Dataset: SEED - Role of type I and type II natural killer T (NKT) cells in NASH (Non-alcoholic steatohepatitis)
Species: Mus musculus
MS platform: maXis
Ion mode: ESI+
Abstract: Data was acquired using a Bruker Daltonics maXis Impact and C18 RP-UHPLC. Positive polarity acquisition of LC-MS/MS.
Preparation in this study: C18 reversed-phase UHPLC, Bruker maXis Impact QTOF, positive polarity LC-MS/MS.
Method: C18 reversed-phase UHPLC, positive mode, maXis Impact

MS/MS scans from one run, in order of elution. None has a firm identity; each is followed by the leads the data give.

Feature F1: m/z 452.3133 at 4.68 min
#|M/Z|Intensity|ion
1|452.311|100|C24H42N3O5+ (precursor)
2|450.296|13|
3|408.319|7|
4|407.309|12|
5|406.309|35|
6|156.077|45|C6H10N3O2+
7|144.103|17|
8|140.070|10|C7H10NO2+
9|112.087|7|C5H10N3+
10|110.072|43|C5H8N3+
Annotation: Tentative composition C24H42N3O5+. A better scan would help confirm this.

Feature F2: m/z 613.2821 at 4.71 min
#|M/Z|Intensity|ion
1|536.269|10|C25H46NO7S2+ (CH3NO3 lost)
2|520.272|15|
3|502.257|20|
4|498.291|13|C23H48NO6S2+
5|484.247|21|C25H40O7S+•
6|480.280|20|
7|463.272|32|
8|462.269|100|
9|337.251|31|C16H37N2O3S+
10|148.003|17|
Annotation: Tentative composition C26H49N2O10S2+.
Structure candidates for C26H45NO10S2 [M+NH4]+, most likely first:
- 3-Sulfocholyltaurine, CC(CCC(=O)NCCS(=O)(=O)O)C1CCC2C3C(O)CC4CC(OS(=O)(=O)O)CCC4(C)C3CC(O)C12C 39%
- CC(CCC(=O)NCCS(=O)(=O)O)C1CCC2C3C(OS(=O)(=O)O)CC4CC(O)CCC4(C)C3CC(O)C12C 6%
- none of these 55%

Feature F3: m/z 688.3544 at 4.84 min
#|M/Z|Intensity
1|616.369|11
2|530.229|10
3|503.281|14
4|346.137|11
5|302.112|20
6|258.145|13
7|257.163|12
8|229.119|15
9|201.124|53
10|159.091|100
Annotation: By mass alone: 159.091 C10H11N2+. Possible markers: 159.091 (tryptophan immonium).

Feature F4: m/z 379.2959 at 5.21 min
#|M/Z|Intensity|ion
1|361.285|97|C22H37N2O2+ (H2O lost)
2|344.259|100|C22H34NO2+ (H2O + NH3 lost)
3|273.185|46|
4|255.175|23|
5|245.189|36|C17H25O+
6|175.112|29|C12H15O+
7|175.075|39|C11H11O2+
8|163.075|45|C10H11O2+
9|151.076|28|C9H11O2+
10|147.080|43|C10H11O+
Annotation: Tentative composition C22H39N2O3+.

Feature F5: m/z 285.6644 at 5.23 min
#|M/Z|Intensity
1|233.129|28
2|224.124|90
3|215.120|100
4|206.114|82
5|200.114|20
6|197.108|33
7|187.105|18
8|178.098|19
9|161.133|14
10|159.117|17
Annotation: No annotation.

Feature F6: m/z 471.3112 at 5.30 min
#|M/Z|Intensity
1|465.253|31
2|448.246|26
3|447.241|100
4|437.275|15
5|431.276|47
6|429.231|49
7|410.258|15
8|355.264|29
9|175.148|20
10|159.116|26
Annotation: The ion is C29H43O5+. A better scan would help confirm this. Some main peaks are unassigned, so the spectrum may be mixed.

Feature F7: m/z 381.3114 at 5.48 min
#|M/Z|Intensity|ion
1|364.302|18|
2|363.301|78|C22H39N2O2+ (H2O lost)
3|347.278|25|
4|346.273|100|C22H36NO2+ (H2O + NH3 lost)
5|292.227|29|C18H30NO2+ (C4H11NO lost)
6|275.202|37|
7|175.110|18|
8|163.075|41|C10H11O2+
9|151.075|55|C9H11O2+
10|135.082|15|
Annotation: Tentative composition C22H41N2O3+.

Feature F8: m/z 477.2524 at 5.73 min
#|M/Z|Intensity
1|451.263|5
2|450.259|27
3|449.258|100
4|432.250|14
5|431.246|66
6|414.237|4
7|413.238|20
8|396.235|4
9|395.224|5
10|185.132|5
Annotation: Mass differences fit CO to 449.258, CH2O2 to 431.246. Candidate ion formulas, none certain: C24H37N4O4S+ (score 0.22, explains 54%).

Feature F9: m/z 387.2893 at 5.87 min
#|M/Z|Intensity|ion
1|369.279|100|C25H37O2+ (H2O lost)
2|337.253|32|C24H33O+ (CH6O2 lost)
3|213.163|37|C16H21+
4|199.148|33|C15H19+
5|161.132|58|C12H17+
6|159.117|83|C12H15+
7|147.117|60|C11H15+
8|145.101|34|C11H13+
9|135.117|35|C10H15+
10|133.101|38|C10H13+
Annotation: Likely COC(=O)CCC(C)C1CCC2C3C(O)C(O)C4CC(O)CCC4(C)C3CCC12C or a close isomer (C25H42O5, [M+H-2H2O]+). Likely class: Steroids and steroid derivatives.
Structure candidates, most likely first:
- COC(=O)CCC(C)C1CCC2C3C(O)C(O)C4CC(O)CCC4(C)C3CCC12C as [M+H-2H2O]+ 23%
- COC(=O)CCC(C)C1CCC2C3C(O)CC4(O)CC(O)CCC4(C)C3CCC12C as [M+H-2H2O]+ 8%
- COC(=O)CCC(C)C1CCC2C3CC(=O)C4CC(O)CCC4(C)C3CCC12C as [M+H-H2O]+ 4%
- none of these 65%

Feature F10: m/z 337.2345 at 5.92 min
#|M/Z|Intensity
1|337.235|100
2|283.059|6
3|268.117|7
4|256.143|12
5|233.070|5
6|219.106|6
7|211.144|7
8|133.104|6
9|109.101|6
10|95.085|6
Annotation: The ion is C18H34NaO4+. Another ion of the same compound would help confirm this.

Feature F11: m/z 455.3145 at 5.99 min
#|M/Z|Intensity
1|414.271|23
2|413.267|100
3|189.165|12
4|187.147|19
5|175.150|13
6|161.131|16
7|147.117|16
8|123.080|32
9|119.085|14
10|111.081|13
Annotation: The ion is C29H43O4+. A better scan would help confirm this.

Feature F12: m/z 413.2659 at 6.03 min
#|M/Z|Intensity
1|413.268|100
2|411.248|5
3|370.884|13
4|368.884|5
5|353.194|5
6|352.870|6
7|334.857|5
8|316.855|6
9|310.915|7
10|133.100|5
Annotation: The ion is C24H38NaO4+. A better scan would help confirm this.

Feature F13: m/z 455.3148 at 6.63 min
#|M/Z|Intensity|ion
1|453.301|13|
2|191.143|20|C13H19O+
3|173.132|17|C13H17+
4|161.131|13|
5|159.116|15|C12H15+
6|147.117|14|C11H15+
7|137.095|13|C9H13O+
8|123.081|100|C8H11O+
9|111.081|38|C7H11O+
10|107.085|13|C8H11+
Annotation: Likely formula C29H42O4 ([M+H]+, ion C29H43O4+).

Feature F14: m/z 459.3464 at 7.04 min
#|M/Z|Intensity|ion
1|247.168|73|
2|233.154|53|C15H21O2+
3|201.164|63|C15H21+
4|189.162|42|
5|187.147|57|C14H19+
6|177.162|100|
7|175.148|46|C13H19+
8|161.133|23|C12H17+
9|147.116|31|C11H15+
10|121.101|35|C9H13+
Annotation: Likely formula C29H46O4 ([M+H]+, ion C29H47O4+). Likely class: Prenol lipids.

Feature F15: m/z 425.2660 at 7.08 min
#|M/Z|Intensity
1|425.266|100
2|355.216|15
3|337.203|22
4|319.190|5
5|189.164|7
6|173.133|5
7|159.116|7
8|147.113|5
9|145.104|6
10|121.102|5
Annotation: Tentative composition C25H38NaO4+. A better scan would help confirm this.

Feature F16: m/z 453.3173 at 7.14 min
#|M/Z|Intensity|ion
1|453.320|100|C24H46NaO6+ (precursor)
2|355.209|3|C17H32NaO6+ (C7H14 lost)
3|337.207|3|
4|187.149|3|
5|161.134|3|
6|123.079|3|
7|121.098|3|
8|115.036|14|C3H8NaO3+
9|93.070|3|C7H9+
Annotation: Likely formula C24H46O6 ([M+Na]+, ion C24H46NaO6+). A better scan would help confirm this.

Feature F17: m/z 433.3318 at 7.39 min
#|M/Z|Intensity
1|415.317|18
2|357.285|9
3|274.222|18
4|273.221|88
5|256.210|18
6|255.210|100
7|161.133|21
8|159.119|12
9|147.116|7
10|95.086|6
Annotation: Candidate ion formulas, none certain: C27H45O4+ (score 0.82, explains 37%). If C27H45O4+: fragments: 273.221 C19H29O+, 255.210 C19H27+, 161.133 C12H17+, 95.086 C7H11+.

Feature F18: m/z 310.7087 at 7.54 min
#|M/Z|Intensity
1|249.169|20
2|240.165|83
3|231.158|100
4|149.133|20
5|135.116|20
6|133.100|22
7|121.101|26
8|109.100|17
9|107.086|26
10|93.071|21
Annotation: By mass alone: 107.086 C8H11+.

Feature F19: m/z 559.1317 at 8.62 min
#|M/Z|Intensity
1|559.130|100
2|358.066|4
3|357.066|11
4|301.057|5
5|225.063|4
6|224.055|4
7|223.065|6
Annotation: Reads as siloxane background ion. A better scan would help confirm this.

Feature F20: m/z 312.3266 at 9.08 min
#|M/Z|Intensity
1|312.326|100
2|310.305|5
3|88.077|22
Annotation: The ion is C20H42NO+. A better scan would help confirm this.

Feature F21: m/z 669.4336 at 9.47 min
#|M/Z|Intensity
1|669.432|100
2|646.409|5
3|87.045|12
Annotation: Tentative composition C40H61O8+. A better scan would help confirm this.

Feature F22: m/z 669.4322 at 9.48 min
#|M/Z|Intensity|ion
1|669.432|100|C40H61O8+ (precursor)
2|646.931|5|
3|646.420|3|
4|352.832|3|
5|203.128|4|C10H19O4+
6|140.070|3|
7|87.045|16|C4H7O2+
Annotation: Tentative composition C40H61O8+. A better scan would help confirm this.
Structure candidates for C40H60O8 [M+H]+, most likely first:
- C=C(C)C(=O)OC(COCC(CC)CCCC)COc1ccc2c(OCC(COCC(CC)CCCC)OC(=O)C(=C)C)cccc2c1 5%
- C=C(C)C(=O)OC(COCC(CC)CCCC)COc1ccc2cc(OCC(COCC(CC)CCCC)OC(=O)C(=C)C)ccc2c1 3%
- C=C(C)C(=O)OC(COCC(CC)CCCC)COc1ccc2ccc(OCC(COCC(CC)CCCC)OC(=O)C(=C)C)cc2c1 3%
- none of these 89%

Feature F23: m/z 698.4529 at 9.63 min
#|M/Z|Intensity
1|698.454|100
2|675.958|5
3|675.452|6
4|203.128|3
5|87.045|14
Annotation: Reads as siloxane background ion. A better scan would help confirm this.

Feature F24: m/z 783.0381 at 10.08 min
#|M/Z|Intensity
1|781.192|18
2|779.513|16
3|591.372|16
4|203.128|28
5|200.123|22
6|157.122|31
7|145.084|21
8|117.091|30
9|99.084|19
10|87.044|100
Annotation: By mass alone: 157.122 C9H17O2+, 117.091 C6H13O2+, 87.044 C4H7O2+.

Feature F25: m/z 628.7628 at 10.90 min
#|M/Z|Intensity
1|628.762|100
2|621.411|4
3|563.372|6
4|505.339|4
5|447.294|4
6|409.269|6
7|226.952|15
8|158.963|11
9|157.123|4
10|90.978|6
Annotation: Reads as inorganic or metal-containing ion. A better scan would help confirm this.

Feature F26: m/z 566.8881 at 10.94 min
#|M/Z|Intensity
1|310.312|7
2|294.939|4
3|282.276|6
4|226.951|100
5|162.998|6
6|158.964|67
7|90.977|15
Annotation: Reads as inorganic or metal-containing ion.

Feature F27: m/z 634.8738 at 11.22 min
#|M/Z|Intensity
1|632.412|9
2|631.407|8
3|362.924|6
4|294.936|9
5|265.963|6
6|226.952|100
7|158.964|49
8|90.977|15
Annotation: Reads as inorganic or metal-containing ion.

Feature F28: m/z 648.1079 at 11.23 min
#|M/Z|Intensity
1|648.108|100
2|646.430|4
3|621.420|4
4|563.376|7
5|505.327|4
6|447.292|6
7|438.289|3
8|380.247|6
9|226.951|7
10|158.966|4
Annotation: Reads as inorganic or metal-containing ion. A better scan would help confirm this.

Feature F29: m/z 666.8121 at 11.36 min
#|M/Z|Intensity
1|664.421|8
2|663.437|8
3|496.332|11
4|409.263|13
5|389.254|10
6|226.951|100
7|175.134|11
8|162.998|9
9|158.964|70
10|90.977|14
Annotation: Reads as inorganic or metal-containing ion.

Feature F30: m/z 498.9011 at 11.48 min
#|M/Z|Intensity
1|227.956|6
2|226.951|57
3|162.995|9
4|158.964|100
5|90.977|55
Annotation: Likely salt cluster ion: C7H3O10F6Na6+.
